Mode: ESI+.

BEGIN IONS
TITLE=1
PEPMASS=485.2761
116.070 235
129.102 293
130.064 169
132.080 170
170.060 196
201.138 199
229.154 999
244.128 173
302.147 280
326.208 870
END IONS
Likely formula C26H36N4O5 ([M+H]+, ion C26H37N4O5+). A better scan would help confirm this. tR 5.9 min.
Assigned peaks: 116.070 = C5H10NO2+ | 129.102 = C6H13N2O+ | 130.064 = C9H8N+ | 132.080 = C9H10N+ | 170.060 = C11H8NO+ | 201.138 = C13H17N2+ | 229.154 = C11H21N2O3+ | 244.128 = C10H18N3O4+ | 302.147 = C16H20N3O3+

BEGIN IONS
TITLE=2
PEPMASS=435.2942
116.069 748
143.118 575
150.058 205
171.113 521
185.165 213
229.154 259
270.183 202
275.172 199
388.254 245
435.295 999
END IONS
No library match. Candidate ion formulas, none certain: C23H39N4O4+ (score 0.09, explains 91%). By mass alone: 116.069 C5H10NO2+. tR 5.9 min.

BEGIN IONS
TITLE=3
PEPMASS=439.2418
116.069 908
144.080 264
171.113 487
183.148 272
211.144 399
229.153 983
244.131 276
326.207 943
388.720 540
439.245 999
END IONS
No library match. Candidate ion formulas, none certain: C22H35N2O7+ (score 0.18, explains 86%). By mass alone: 116.069 C5H10NO2+. tR 6.0 min.

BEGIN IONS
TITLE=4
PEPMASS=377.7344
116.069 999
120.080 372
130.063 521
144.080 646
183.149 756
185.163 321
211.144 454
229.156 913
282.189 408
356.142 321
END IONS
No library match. Formula: undetermined. By mass alone: 116.069 C5H10NO2+. tR 6.2 min.

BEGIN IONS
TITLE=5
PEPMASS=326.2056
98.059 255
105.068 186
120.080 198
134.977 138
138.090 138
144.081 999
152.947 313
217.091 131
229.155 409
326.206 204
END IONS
Likely formula C16H27N3O4 ([M+H]+, ion C16H28N3O4+). A better scan would help confirm this. tR 6.1 min.
Assigned peaks: 98.059 = C5H8NO+ | 105.068 = C8H9+ | 138.090 = C8H12NO+ | 144.081 = C10H10N+ | 326.206 = C16H28N3O4+ (precursor)

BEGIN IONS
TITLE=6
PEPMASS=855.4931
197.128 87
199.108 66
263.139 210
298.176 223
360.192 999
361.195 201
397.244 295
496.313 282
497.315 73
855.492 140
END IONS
[M+H]+ of C43H66N8O10; a weak lead is CC(C)C(NC(=O)C(NC(=O)C1CCCN1C(=O)C(N)C(C)O)C(C)C)C(=O)NC(C(=O)N1CCCC1C(=O)N1CCCC1C(=O)NC(Cc1ccccc1)C(=O)O)C(C)C or something close to it. Class: Polypeptides. tR 5.9 min.
Ranked candidates for C43H66N8O10 [M+H]+: CC(C)C(NC(=O)C(NC(=O)C1CCCN1C(=O)C(N)C(C)O)C(C)C)C(=O)NC(C(=O)N1CCCC1C(=O)N1CCCC1C(=O)NC(Cc1ccccc1)C(=O)O)C(C)C, p=62% | something else, p=38%
Assigned peaks: 197.128 = C10H17N2O2+ | 199.108 = C9H15N2O3+ | 855.492 = C43H67N8O10+ (precursor)

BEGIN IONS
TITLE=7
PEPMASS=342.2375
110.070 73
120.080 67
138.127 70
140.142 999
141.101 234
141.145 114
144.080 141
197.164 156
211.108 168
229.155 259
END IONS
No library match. Candidate ion formulas, none certain: C17H32N3O4+ (score 0.22, explains 95%). By mass alone: 140.142 C9H18N+. tR 5.7 min.

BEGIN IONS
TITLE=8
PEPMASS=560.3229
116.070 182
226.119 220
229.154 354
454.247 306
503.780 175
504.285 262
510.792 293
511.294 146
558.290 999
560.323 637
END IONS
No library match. Formula: undetermined. By mass alone: 116.070 C5H10NO2+. tR 6.1 min.

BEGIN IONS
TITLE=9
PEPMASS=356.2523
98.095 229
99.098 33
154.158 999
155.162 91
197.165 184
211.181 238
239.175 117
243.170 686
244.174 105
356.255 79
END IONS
Likely formula C18H33N3O4 ([M+H]+, ion C18H34N3O4+). Class: Carboxylic acids and derivatives. tR 5.7 min.
Assigned peaks: 98.095 = C6H12N+ | 154.158 = C10H20N+ | 197.165 = C11H21N2O+ | 211.181 = C12H23N2O+ | 239.175 = C13H23N2O2+ | 356.255 = C18H34N3O4+ (precursor)

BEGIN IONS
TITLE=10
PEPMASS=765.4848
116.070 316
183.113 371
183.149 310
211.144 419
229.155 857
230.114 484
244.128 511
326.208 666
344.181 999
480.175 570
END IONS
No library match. Formula: undetermined. By mass alone: 116.070 C5H10NO2+. tR 5.8 min.

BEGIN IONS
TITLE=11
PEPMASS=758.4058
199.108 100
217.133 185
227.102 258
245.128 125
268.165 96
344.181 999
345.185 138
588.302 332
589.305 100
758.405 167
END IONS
Likely formula C37H55N7O10 ([M+H]+, ion C37H56N7O10+). tR 5.5 min.
Ranked candidates for C37H55N7O10 [M+H]+: CC(NC(=O)C(N)C(C)C)C(=O)N1CCCC1C(=O)NC(Cc1ccccc1)C(=O)N1CCCC1C(=O)NC(CCC(=O)O)C(=O)NC(C(=O)O)C(C)C (in silico), p=22% | something else, p=78%
Assigned peaks: 199.108 = C9H15N2O3+ | 217.133 = C13H17N2O+ | 758.405 = C37H56N7O10+ (precursor)

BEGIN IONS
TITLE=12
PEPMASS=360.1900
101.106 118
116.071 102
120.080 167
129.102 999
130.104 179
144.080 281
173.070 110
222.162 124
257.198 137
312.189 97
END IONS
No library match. Formula: undetermined. By mass alone: 116.071 C5H10NO2+, 101.106 C5H13N2+. tR 6.1 min.

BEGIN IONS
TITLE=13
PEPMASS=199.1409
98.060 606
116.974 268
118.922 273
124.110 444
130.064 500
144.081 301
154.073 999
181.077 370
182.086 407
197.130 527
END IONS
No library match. Formula: undetermined. Losses from the precursor: C2H5NO2 to 124.110. tR 6.2 min.

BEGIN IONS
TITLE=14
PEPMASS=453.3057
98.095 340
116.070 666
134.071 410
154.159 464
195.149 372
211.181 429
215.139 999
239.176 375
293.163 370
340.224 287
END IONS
Best ion formula, uncertain: C23H41N4O5+. A better scan would help confirm this. tR 5.7 min.
Assigned peaks: 98.095 = C6H12N+ | 116.070 = C5H10NO2+ | 134.071 = C7H8N3+ | 154.159 = C10H20N+ | 195.149 = C11H19N2O+ | 211.181 = C12H23N2O+ | 215.139 = C10H19N2O3+

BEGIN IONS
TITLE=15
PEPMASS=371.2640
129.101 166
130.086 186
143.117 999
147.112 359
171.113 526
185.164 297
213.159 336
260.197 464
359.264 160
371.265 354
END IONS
Best ion formula, uncertain: C23H35N2O2+. A better scan would help confirm this. tR 5.8 min.
Assigned peaks: 129.101 = C6H13N2O+ | 130.086 = C6H12NO2+ | 143.117 = C7H15N2O+ | 147.112 = C6H15N2O2+ | 171.113 = C8H15N2O2+ | 185.164 = C10H21N2O+ | 213.159 = C11H21N2O2+ | 260.197 = C17H26NO+ | 371.265 = C23H35N2O2+ (precursor)

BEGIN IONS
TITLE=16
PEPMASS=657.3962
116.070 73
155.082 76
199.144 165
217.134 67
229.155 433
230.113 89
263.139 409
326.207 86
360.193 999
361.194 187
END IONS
[M+H]+ of C34H52N6O7; a weak lead is CC(C)C(N)C(=O)NC(C(=O)NC(C(=O)N1CCCC1C(=O)N1CCCC1C(=O)NC(Cc1ccccc1)C(=O)O)C(C)C)C(C)C or something close to it. A better scan would help confirm this. tR 5.8 min.
Ranked candidates for C34H52N6O7 [M+H]+: CC(C)C(N)C(=O)NC(C(=O)NC(C(=O)N1CCCC1C(=O)N1CCCC1C(=O)NC(Cc1ccccc1)C(=O)O)C(C)C)C(C)C, p=65% | something else, p=35%
Assigned peaks: 116.070 = C5H10NO2+ | 155.082 = C7H11N2O2+ | 199.144 = C10H19N2O2+ | 217.134 = C13H17N2O+ | 230.113 = C9H16N3O4+

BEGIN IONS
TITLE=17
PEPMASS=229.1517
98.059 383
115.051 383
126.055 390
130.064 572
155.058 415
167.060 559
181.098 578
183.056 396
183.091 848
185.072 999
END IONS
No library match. Formula: undetermined. tR 5.5 min.

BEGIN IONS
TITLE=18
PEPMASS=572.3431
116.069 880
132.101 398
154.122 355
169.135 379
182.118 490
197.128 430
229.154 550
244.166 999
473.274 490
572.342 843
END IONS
Likely formula C30H45N5O6 ([M+H]+, ion C30H46N5O6+). A better scan would help confirm this. tR 5.9 min.
Ranked candidates for C30H45N5O6 [M+H]+: CC(C)CC(NC(=O)C(Cc1ccccc1)NC(=O)C1CCCN1C(=O)C1CCCN1C(=O)C(N)C(C)C)C(=O)O, p=13% | something else, p=87%
Assigned peaks: 116.069 = C5H10NO2+ | 132.101 = C6H14NO2+ | 154.122 = C9H16NO+ | 182.118 = C10H16NO2+ | 197.128 = C10H17N2O2+ | 229.154 = C11H21N2O3+ | 473.274 = C25H37N4O5+ | 572.342 = C30H46N5O6+ (precursor)

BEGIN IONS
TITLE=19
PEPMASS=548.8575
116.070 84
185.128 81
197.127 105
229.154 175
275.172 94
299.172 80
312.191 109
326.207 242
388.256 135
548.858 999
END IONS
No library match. Formula: undetermined. By mass alone: 116.070 C5H10NO2+. tR 6.0 min.

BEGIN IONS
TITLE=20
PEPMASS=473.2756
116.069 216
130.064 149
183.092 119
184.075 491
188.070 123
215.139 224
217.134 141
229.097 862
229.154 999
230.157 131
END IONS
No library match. Formula: undetermined. By mass alone: 116.069 C5H10NO2+. tR 5.8 min.

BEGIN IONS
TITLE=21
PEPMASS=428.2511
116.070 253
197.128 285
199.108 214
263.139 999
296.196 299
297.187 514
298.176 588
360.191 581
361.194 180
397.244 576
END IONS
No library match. Formula: undetermined. Losses from the precursor: C5H8 to 360.191. By mass alone: 116.070 C5H10NO2+. tR 5.9 min.

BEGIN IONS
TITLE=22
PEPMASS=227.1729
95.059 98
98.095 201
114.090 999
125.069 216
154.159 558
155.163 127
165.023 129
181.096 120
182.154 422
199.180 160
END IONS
Composition C12H23N2O2+; not identified further. A better scan would help confirm this. tR 5.9 min.
Assigned peaks: 95.059 = C5H7N2+ | 98.095 = C6H12N+ | 114.090 = C6H12NO+ | 125.069 = C6H9N2O+ | 154.159 = C10H20N+ | 182.154 = C11H20NO+ | 199.180 = C11H23N2O+

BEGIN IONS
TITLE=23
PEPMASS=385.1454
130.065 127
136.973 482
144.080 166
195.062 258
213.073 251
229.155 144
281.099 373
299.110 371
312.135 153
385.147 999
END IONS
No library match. Formula: undetermined. tR 6.2 min.

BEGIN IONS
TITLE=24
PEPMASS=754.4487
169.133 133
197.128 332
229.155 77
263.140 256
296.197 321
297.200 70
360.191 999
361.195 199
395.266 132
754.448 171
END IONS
Likely formula C39H59N7O8 ([M+H]+, ion C39H60N7O8+). tR 6.0 min.
Ranked candidates for C39H59N7O8 [M+H]+: CC(C)C(N)C(=O)N1CCCC1C(=O)NC(C(=O)NC(C(=O)N1CCCC1C(=O)N1CCCC1C(=O)NC(Cc1ccccc1)C(=O)O)C(C)C)C(C)C (in silico), p=12% | something else, p=88%
Assigned peaks: 169.133 = C9H17N2O+ | 197.128 = C10H17N2O2+ | 754.448 = C39H60N7O8+ (precursor)

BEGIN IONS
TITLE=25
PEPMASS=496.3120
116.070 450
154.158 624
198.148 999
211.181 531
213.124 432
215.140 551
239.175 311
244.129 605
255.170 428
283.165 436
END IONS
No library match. Formula: undetermined. By mass alone: 154.158 C10H20N+, 116.070 C5H10NO2+. tR 6.1 min.

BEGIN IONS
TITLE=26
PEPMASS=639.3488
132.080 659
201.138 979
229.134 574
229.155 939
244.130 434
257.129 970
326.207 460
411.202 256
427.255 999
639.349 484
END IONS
Likely formula C33H46N6O7 ([M+H]+, ion C33H47N6O7+). A better scan would help confirm this. tR 5.8 min.
Assigned peaks: 132.080 = C9H10N+ | 201.138 = C13H17N2+ | 229.134 = C14H17N2O+ | 411.202 = C22H27N4O4+ | 639.349 = C33H47N6O7+ (precursor)

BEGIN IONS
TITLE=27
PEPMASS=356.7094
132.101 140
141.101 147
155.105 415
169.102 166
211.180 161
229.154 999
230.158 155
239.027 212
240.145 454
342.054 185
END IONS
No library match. Formula: undetermined. tR 5.5 min.

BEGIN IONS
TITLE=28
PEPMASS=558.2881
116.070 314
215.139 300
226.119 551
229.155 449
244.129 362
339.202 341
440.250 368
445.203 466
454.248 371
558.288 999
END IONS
Likely formula C26H41N5O7 ([M+Na]+, ion C26H41N5NaO7+). Another ion of the same compound would help confirm this. tR 6.1 min.
Assigned peaks: 116.070 = C5H10NO2+ | 558.288 = C26H41N5NaO7+ (precursor)

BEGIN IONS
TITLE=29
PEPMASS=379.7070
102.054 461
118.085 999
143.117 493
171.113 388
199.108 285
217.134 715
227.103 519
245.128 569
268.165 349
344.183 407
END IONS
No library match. Formula: undetermined. By mass alone: 118.085 C5H12NO2+, 102.054 C4H8NO2+. tR 5.5 min.

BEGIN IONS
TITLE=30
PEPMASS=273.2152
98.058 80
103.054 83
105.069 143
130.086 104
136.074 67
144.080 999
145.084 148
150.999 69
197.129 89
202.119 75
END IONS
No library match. Candidate ion formulas, none certain: C14H29N2O3+ (score 0.25, explains 63%). tR 5.6 min.

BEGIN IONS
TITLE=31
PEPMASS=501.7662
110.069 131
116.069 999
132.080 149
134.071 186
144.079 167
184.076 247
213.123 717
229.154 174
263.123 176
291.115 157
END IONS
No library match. Formula: undetermined. By mass alone: 116.069 C5H10NO2+. tR 6.0 min.

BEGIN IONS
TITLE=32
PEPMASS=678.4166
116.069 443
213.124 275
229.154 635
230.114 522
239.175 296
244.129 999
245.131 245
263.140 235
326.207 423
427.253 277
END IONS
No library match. Formula: undetermined. By mass alone: 116.069 C5H10NO2+. tR 5.5 min.

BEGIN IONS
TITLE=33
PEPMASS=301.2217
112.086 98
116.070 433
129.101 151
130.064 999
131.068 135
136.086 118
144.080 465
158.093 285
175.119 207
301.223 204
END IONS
Best ion formula, uncertain: C14H29N4O3+. A better scan would help confirm this. tR 5.6 min.
Assigned peaks: 112.086 = C5H10N3+ | 116.070 = C5H10NO2+ | 129.101 = C6H13N2O+ | 130.064 = C9H8N+ | 136.086 = C7H10N3+ | 144.080 = C10H10N+ | 175.119 = C6H15N4O2+ | 301.223 = C14H29N4O3+ (precursor)

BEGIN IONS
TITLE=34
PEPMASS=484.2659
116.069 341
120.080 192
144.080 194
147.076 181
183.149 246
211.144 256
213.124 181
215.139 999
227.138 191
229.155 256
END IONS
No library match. Formula: undetermined. By mass alone: 116.069 C5H10NO2+. tR 5.5 min.

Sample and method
Organism or sample type: Photorhabdus or Xenorhabdus
Acquired on: impact
Preparation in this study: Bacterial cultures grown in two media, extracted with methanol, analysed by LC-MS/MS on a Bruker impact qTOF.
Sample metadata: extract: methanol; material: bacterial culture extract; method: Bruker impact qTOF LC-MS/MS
Project: PhotoXeno Thai screen
